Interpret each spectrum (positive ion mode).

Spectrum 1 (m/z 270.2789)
DOMINANT (> 50 %): 270.2788 [C17H36NO+ (precursor)]
INTERMEDIATE (15–50 %): 57.0704 [C4H9+]	58.0647 [C3H8N+]	102.0909 [C5H12NO+]
MINOR (≤ 15 %): 71.0843	84.0799 [C5H10N+]	95.0869	149.1054	187.0739	191.1791
Tentative composition C17H36NO+. A better scan would help confirm this. RT = 7.1 min

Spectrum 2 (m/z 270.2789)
DOMINANT (> 50 %): 270.2784 [C17H36NO+ (precursor)]
INTERMEDIATE (15–50 %): 58.0654 [C3H8N+]	102.0911 [C5H12NO+]
MINOR (≤ 15 %): 57.0692 [C4H9+]	72.0867	81.0693 [C6H9+]	84.0801 [C5H10N+]	172.0855	211.1130	212.2364 [C14H30N+]
C17H36NO+; most likely C17H36NO as [M]+. No structure assigned. RT = 7.1 min.
Possible structures for C17H36NO [M]+ (probability): dodecyl-[(E)-3-hydroxyprop-1-enyl]-dimethylazanium, CCCCCCCCCCCC[N+](C)(C)C=CCO, p=0.27 | dodecyl-dimethyl-(oxiran-2-ylmethyl)azanium, CCCCCCCCCCCC[N+](C)(C)CC1CO1, p=0.10 | dodecyl-dimethyl-(2-oxopropyl)azanium, CCCCCCCCCCCC[N+](C)(C)CC(C)=O, p=0.04 | not listed, p=0.59

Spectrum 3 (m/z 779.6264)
DOMINANT (> 50 %): 184.0727 [C5H15NO4P+]
INTERMEDIATE (15–50 %): 779.6257 [C42H88N2O8P+ (precursor)]
MINOR (≤ 15 %): 177.0982	270.2196	299.3074	338.2694	367.2778	411.2896	427.2516	496.3358
Tentative composition C42H88N2O8P+. RT = 7.0 min

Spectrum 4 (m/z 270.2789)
DOMINANT (> 50 %): 58.0652 [C3H8N+]
INTERMEDIATE (15–50 %): 55.0522	56.0490 [C3H6N+]	57.0693 [C4H9+]	80.0487	84.0807 [C5H10N+]	159.0668
MINOR (≤ 15 %): 69.0436	71.0669	121.8811
Tentative composition C17H36NO+. RT = 7.0 min

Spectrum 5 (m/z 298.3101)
DOMINANT (> 50 %): 57.0693 [C4H9+]	58.0656 [C3H8N+]	84.0802 [C5H10N+]
INTERMEDIATE (15–50 %): 102.0905 [C5H12NO+]	129.0664	197.1327	225.1211
MINOR (≤ 15 %): 68.0491 [C4H6N+]	72.0868	108.0816
C19H40NO+; most likely C19H39NO as [M+H]+. No structure assigned. RT = 7.0 min.
Possible structures for C19H39NO [M+H]+ (probability): Tridemorph, CCCCCCCCCCCCCN1CC(C)OC(C)C1, p=0.10 | not listed, p=0.90

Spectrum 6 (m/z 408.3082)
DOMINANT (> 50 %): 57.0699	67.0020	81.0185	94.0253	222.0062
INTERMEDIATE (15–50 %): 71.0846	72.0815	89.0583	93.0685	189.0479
Fragments with one fitting formula: 72.0815 C4H10N+, 71.0846 C5H11+, 57.0699 C4H9+. RT = 7.1 min

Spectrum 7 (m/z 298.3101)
DOMINANT (> 50 %): 58.0656 [C3H8N+]
INTERMEDIATE (15–50 %): 57.0571	84.0810 [C5H10N+]	134.0479
MINOR (≤ 15 %): 108.0777	116.0628	121.0737	172.0917	173.0784	199.0964
C19H40NO+; most likely C19H39NO as [M+H]+. No structure assigned. RT = 7.2 min

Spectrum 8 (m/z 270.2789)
DOMINANT (> 50 %): 270.2790 [C17H36NO+ (precursor)]
INTERMEDIATE (15–50 %): 57.0695 [C4H9+]	58.0653 [C3H8N+]	102.0906 [C5H12NO+]
MINOR (≤ 15 %): 71.0861 [C5H11+]	72.0795	84.0808 [C5H10N+]	212.2360 [C14H30N+]	214.2582	256.2614
C17H36NO+; most likely C17H35NO as [M+H]+. No structure assigned. A better scan would help confirm this. RT = 7.0 min.
Possible structures for C17H35NO [M+H]+ (probability): 4-tridecylmorpholine, CCCCCCCCCCCCCN1CCOCC1, p=0.16 | Capsi-amide, CC(=O)NCCCCCCCCCCCCC(C)C, p=0.03 | not listed, p=0.81

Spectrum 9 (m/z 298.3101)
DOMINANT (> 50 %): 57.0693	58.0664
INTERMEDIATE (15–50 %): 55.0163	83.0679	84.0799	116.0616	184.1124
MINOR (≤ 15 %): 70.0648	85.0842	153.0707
Composition C19H40NO+; not identified further. A better scan would help confirm this. RT = 7.0 min

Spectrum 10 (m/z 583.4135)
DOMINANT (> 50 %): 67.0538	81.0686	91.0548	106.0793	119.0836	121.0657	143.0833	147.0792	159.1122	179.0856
Fragments with one fitting formula: 91.0548 C7H7+, 67.0538 C5H7+. Often a marker: 91.0548 (benzyl or tropylium); isomers are possible. RT = 7.0 min

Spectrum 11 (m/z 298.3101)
DOMINANT (> 50 %): 58.0655 [C3H8N+]
INTERMEDIATE (15–50 %): 141.0680
MINOR (≤ 15 %): 57.0328 [C3H5O+]	57.0700 [C4H9+]	106.0656	107.0845 [C8H11+]	131.0616	155.0850	171.0647	182.0802
C19H40NO+; most likely C19H39NO as [M+H]+. No structure assigned. RT = 7.1 min.
Possible structures for C19H39NO [M+H]+ (probability): Tridemorph, CCCCCCCCCCCCCN1CC(C)OC(C)C1, p=0.24 | not listed, p=0.76

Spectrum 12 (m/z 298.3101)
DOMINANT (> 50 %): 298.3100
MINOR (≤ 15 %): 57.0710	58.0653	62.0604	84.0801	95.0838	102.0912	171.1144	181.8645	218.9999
Composition C19H40NO+; not identified further. RT = 7.1 min

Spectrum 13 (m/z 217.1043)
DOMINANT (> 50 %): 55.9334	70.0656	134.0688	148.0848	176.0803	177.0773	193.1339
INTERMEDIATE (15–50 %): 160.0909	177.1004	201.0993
Not annotated. RT = 7.0 min

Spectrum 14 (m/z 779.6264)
DOMINANT (> 50 %): 184.0729 [C5H15NO4P+]
INTERMEDIATE (15–50 %): 86.0963 [C5H12N+]	124.9991
MINOR (≤ 15 %): 60.0794	87.1002	98.9828	104.1073 [C5H14NO+]	182.1534	185.0773	186.0756
Tentative composition C42H88N2O8P+. A better scan would help confirm this. RT = 7.1 min

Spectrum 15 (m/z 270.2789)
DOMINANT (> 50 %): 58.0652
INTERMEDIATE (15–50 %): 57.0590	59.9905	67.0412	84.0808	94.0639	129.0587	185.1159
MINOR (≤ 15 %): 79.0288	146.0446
Tentative composition C17H36NO+. RT = 7.1 min

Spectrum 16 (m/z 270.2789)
DOMINANT (> 50 %): 58.0655 [C3H8N+]
INTERMEDIATE (15–50 %): 55.0538 [C4H7+]	72.0781	84.0804 [C5H10N+]	119.0598
MINOR (≤ 15 %): 56.0488 [C3H6N+]	61.0104	63.0209	77.0371	107.0866
Tentative composition C17H36NO+. RT = 7.1 min

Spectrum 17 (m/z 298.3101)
DOMINANT (> 50 %): 298.3099 [C19H40NO+ (precursor)]
MINOR (≤ 15 %): 57.0702 [C4H9+]	58.0653 [C3H8N+]	71.0850 [C5H11+]	84.0816 [C5H10N+]	102.0909 [C5H12NO+]	282.2728	283.1278	283.1671	283.2030
C19H40NO+; most likely C19H39NO as [M+H]+. No structure assigned. RT = 7.1 min

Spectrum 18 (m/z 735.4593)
DOMINANT (> 50 %): 109.1004 [C8H13+]
INTERMEDIATE (15–50 %): 619.3719 [C40H52NaO4+]
MINOR (≤ 15 %): 57.0348	67.0536 [C5H7+]	85.0637	110.1032	113.0583	121.1007 [C9H13+]	143.0843	259.1490 [C20H19+]
Tentative composition C46H64NaO6+. RT = 7.2 min.
Possible structures for C46H64O6 [M+Na]+ (probability): 19'-Hexanoyloxyisomytiloxanthin, CCCCCC(=O)OCC(C#CC1=C(C)CC(O)CC1(C)C)=CC=CC(C)=CC=CC=C(C)C=CC=C(C)C(=O)CC1(O)C(C)CC(=O)CC1(C)C, p=0.20 | not listed, p=0.80

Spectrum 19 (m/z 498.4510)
DOMINANT (> 50 %): 85.0274 [C4H5O2+]	498.4540 [C30H60NO4+ (precursor)]
MINOR (≤ 15 %): 60.0802 [C3H10N+]	99.1171 [C7H15+]	133.0869	166.1556	227.1973	300.1816	371.1574	439.3733
Tentative composition C30H60NO4+. Likely class: Fatty Acyls. A better scan would help confirm this. RT = 7.1 min

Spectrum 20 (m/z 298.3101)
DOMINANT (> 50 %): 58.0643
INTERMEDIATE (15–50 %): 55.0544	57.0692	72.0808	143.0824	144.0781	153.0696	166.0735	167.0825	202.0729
C19H40NO+; most likely C19H39NO as [M+H]+. No structure assigned. RT = 7.0 min

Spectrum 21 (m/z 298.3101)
DOMINANT (> 50 %): 298.3100 [C19H40NO+ (precursor)]
INTERMEDIATE (15–50 %): 102.0917 [C5H12NO+]
MINOR (≤ 15 %): 58.0653 [C3H8N+]	59.0128	71.0849 [C5H11+]	72.0806 [C4H10N+]	84.0814 [C5H10N+]	85.1035	242.1363	254.2804
C19H40NO+; most likely C19H39NO as [M+H]+. No structure assigned. RT = 7.0 min

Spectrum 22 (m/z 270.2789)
DOMINANT (> 50 %): 270.2792 [C17H36NO+ (precursor)]
INTERMEDIATE (15–50 %): 57.0704 [C4H9+]	58.0654 [C3H8N+]
MINOR (≤ 15 %): 98.0606	100.0750 [C5H10NO+]	102.0909 [C5H12NO+]	137.0822	212.2356	214.2579	254.2457
C17H36NO+; most likely C17H36NO as [M]+. No structure assigned. RT = 7.1 min.
Possible structures for C17H36NO [M]+ (probability): dodecyl-[(E)-3-hydroxyprop-1-enyl]-dimethylazanium, CCCCCCCCCCCC[N+](C)(C)C=CCO, p=0.27 | dodecyl-dimethyl-(oxiran-2-ylmethyl)azanium, CCCCCCCCCCCC[N+](C)(C)CC1CO1, p=0.10 | dodecyl-dimethyl-(2-oxopropyl)azanium, CCCCCCCCCCCC[N+](C)(C)CC(C)=O, p=0.04 | not listed, p=0.59

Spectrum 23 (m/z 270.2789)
DOMINANT (> 50 %): 270.2789 [C17H36NO+ (precursor)]
INTERMEDIATE (15–50 %): 57.0696 [C4H9+]	58.0651 [C3H8N+]
MINOR (≤ 15 %): 59.0680	71.0852 [C5H11+]	72.0436 [C3H6NO+]	72.0809 [C4H10N+]	102.0909 [C5H12NO+]	212.2356	215.0898
C17H36NO+; most likely C17H36NO as [M]+. No structure assigned. RT = 7.2 min.
Possible structures for C17H36NO [M]+ (probability): dodecyl-[(E)-3-hydroxyprop-1-enyl]-dimethylazanium, CCCCCCCCCCCC[N+](C)(C)C=CCO, p=0.27 | dodecyl-dimethyl-(oxiran-2-ylmethyl)azanium, CCCCCCCCCCCC[N+](C)(C)CC1CO1, p=0.10 | dodecyl-dimethyl-(2-oxopropyl)azanium, CCCCCCCCCCCC[N+](C)(C)CC(C)=O, p=0.04 | not listed, p=0.59

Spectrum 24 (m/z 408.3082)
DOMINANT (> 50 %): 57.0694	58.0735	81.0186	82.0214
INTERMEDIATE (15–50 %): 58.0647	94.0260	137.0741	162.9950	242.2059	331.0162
Fragments with one fitting formula: 58.0647 C3H8N+, 57.0694 C4H9+. RT = 7.2 min

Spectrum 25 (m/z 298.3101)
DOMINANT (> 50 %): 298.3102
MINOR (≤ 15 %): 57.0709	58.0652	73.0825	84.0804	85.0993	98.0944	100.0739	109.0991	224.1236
C19H40NO+; most likely C19H39NO as [M+H]+. No structure assigned. RT = 7.0 min

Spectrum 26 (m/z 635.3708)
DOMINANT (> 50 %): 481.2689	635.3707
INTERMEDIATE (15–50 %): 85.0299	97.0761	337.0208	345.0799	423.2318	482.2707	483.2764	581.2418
Fragments with one fitting formula: 97.0761 C5H9N2+. RT = 7.0 min

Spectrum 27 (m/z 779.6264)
DOMINANT (> 50 %): 184.0731 [C5H15NO4P+]
INTERMEDIATE (15–50 %): 86.0964 [C5H12N+]	124.9988
MINOR (≤ 15 %): 60.0809 [C3H10N+]	83.0843	87.0993	166.0596	182.1545 [C11H20NO+]	185.0791	261.2208
Tentative composition C42H88N2O8P+. A better scan would help confirm this. RT = 7.0 min

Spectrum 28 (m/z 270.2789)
DOMINANT (> 50 %): 58.0655 [C3H8N+]
INTERMEDIATE (15–50 %): 57.0693 [C4H9+]	84.0814 [C5H10N+]	102.0912 [C5H12NO+]	107.0597
MINOR (≤ 15 %): 57.0573	88.0224	109.0760	117.0686	270.2772 [C17H36NO+ (precursor)]
C17H36NO+; most likely C17H35NO as [M+H]+. No structure assigned. RT = 7.0 min

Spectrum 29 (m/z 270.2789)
DOMINANT (> 50 %): 270.2780 [C17H36NO+ (precursor)]
INTERMEDIATE (15–50 %): 58.0653 [C3H8N+]	84.0812 [C5H10N+]
MINOR (≤ 15 %): 57.0696 [C4H9+]	70.0645 [C4H8N+]	102.0911 [C5H12NO+]	147.1478	212.2350	224.1066	230.1379
C17H36NO+; most likely C17H35NO as [M+H]+. No structure assigned. A better scan would help confirm this. RT = 7.0 min

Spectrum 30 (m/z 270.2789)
DOMINANT (> 50 %): 270.2788 [C17H36NO+ (precursor)]
INTERMEDIATE (15–50 %): 58.0653 [C3H8N+]	102.0910 [C5H12NO+]
MINOR (≤ 15 %): 57.0335 [C3H5O+]	57.0694 [C4H9+]	59.0681	71.0852 [C5H11+]	84.0802 [C5H10N+]	151.1107	212.2373 [C14H30N+]
C17H36NO+; most likely C17H36NO as [M]+. No structure assigned. RT = 7.0 min.
Possible structures for C17H36NO [M]+ (probability): dodecyl-[(E)-3-hydroxyprop-1-enyl]-dimethylazanium, CCCCCCCCCCCC[N+](C)(C)C=CCO, p=0.27 | dodecyl-dimethyl-(oxiran-2-ylmethyl)azanium, CCCCCCCCCCCC[N+](C)(C)CC1CO1, p=0.10 | dodecyl-dimethyl-(2-oxopropyl)azanium, CCCCCCCCCCCC[N+](C)(C)CC(C)=O, p=0.04 | not listed, p=0.59

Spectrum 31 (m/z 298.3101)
DOMINANT (> 50 %): 58.0651 [C3H8N+]	298.3104 [C19H40NO+ (precursor)]
INTERMEDIATE (15–50 %): 71.0855 [C5H11+]	84.0798 [C5H10N+]
MINOR (≤ 15 %): 72.0875	102.0909 [C5H12NO+]	145.0644	155.0845	175.0940	281.0647
C19H40NO+; most likely C19H39NO as [M+H]+. No structure assigned. RT = 7.0 min

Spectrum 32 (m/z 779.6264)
DOMINANT (> 50 %): 184.0731 [C5H15NO4P+]
INTERMEDIATE (15–50 %): 86.0962 [C5H12N+]
MINOR (≤ 15 %): 60.0807 [C3H10N+]	124.9999 [C2H6O4P+]	133.0842	166.0632	167.9814	182.1531 [C11H20NO+]	185.0763	407.1046
Tentative composition C42H88N2O8P+. A better scan would help confirm this. RT = 7.0 min

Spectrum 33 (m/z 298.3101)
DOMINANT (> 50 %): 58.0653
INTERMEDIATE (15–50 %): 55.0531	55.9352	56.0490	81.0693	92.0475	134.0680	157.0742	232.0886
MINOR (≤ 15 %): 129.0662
C19H40NO+; most likely C19H39NO as [M+H]+. No structure assigned. RT = 7.0 min

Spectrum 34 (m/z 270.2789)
DOMINANT (> 50 %): 58.0654 [C3H8N+]
INTERMEDIATE (15–50 %): 57.0578	57.0687	80.0490
MINOR (≤ 15 %): 51.9393	84.0798 [C5H10N+]	93.0437	94.0637	121.0768	152.0617
Composition C17H36NO+; not identified further. A better scan would help confirm this. RT = 7.1 min

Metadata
Species: Tunicata
Instrument: 6545 Q-TOF LC/MS
Preparation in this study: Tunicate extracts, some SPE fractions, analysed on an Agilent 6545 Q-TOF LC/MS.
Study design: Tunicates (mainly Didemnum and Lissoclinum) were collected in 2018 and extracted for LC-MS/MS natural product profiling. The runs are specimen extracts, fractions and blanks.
Material: tunicate
Method: Agilent 6545 Q-TOF LC/MS
Dataset: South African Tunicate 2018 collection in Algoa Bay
